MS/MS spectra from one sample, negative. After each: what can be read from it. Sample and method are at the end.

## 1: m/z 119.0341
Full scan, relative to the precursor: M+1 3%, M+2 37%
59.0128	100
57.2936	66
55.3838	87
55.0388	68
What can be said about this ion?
Ion formula C4H7O4-; adduct and structure open. A better scan would help confirm this. Eluted at 1.8 min. Energy setting: 57.

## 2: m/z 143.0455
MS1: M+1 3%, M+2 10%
113.0350	100	C4H5N2O2-
104.9427	22
84.0084	26	C3H2NO2-
Best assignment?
C5H7N2O3-; most likely C5H8N2O3 as [M-H]-. No structure assigned. Eluted at 1.8 min. Energy setting: 57.

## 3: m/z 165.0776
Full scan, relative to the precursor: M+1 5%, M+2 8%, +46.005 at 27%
165.0771	35	C7H9N4O- precursor
137.0824	100	C6H9N4-
108.0559	31	C5H6N3-
97.0316	10
93.0336	15
Which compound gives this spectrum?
[M-H]- of C7H10N4O; best candidate, uncertain: 4-amino-5-formamidomethyl-2-methylpyrimidine, Cc1ncc(CNC=O)c(N)n1. Eluted at 1.8 min. Energy setting: 57.
Possible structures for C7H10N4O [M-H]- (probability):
  4-amino-5-formamidomethyl-2-methylpyrimidine, Cc1ncc(CNC=O)c(N)n1: 52%
  other: 48%

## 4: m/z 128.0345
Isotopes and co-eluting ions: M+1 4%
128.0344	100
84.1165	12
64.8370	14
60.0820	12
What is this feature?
Ion formula C5H6NO3-; adduct and structure open. A better scan would help confirm this. Eluted at 1.8 min. Energy setting: 57.

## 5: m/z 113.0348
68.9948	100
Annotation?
Ion formula C4H5N2O2-; adduct and structure open. May be an in-source fragment. Much of the strong signal is not assigned to this ion. The spectrum may be mixed. Eluted at 1.8 min. Energy setting: 57.

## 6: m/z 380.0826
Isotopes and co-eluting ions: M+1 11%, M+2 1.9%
172.5806	19
149.3492	22
131.8790	21
112.9848	100	C2F3O2-
68.9946	67	CF3-
66.6050	19
Best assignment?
[M+CF3COO]- of C10H13N5O4, probably Adenosine, Nc1ncnc2c1ncn2C1OC(CO)C(O)C1O. This ion alone may not settle the call. Eluted at 1.8 min. Energy setting: 57.

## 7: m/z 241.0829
241.0842	89
232.2088	11
229.0693	11
197.1293	100
179.0829	11	C9H11N2O2-
169.0981	13	C8H13N2O2-
150.9141	16
141.1027	20	C7H13N2O-
112.0394	16	C5H6NO2-
88.0394	58	C3H6NO2-
82.0288	33	C4H4NO-
Identity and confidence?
Tentative composition C10H13N2O5-. A better scan would help confirm this. The spectrum may be mixed. Eluted at 1.8 min. Energy setting: 57.

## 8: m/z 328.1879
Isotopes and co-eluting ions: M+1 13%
328.1882	100	C15H26N3O5- precursor
198.7785	8
182.1572	9
129.1030	64	C6H13N2O-
116.0709	28	C5H10NO2-
What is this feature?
Ion formula C15H26N3O5-; adduct and structure open. A better scan would help confirm this. Eluted at 1.8 min. Energy setting: 57.

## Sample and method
Acquired on: Thermo Q Exactive HF hybrid Orbitrap
Run details: dose: 20 µM; treatment: Linopirdinedihydrochloride; run type: medium control; medium: Brain Heart Infusion; material: bacterial growth medium; sample source: bacterial growth media
Project: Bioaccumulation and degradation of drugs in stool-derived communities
